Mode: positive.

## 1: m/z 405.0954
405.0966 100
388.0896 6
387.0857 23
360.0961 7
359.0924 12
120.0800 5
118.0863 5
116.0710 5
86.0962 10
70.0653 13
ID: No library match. Ranked ion formulas (unconfirmed): C15H21N2O9S+, score 0.30. Neutral losses: H2O to 387.0857, CH2O2 to 359.0924. Fragments with one fitting formula: 120.0800 C8H10N+, 118.0863 C5H12NO2+, 116.0710 C5H10NO2+, 86.0962 C5H12N+, 70.0653 C4H8N+. Elutes at 5.2 min.

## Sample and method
Organism or sample type: Burkholderia cenocepacia
Mass spectrometer: impact II
Preparation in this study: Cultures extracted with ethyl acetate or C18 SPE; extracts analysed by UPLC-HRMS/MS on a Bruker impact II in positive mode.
Strain: J2315
Genotype: wild type
Medium: M9 minimal medium
Extract: C18 SPE
Method: positive mode, impact II
Project: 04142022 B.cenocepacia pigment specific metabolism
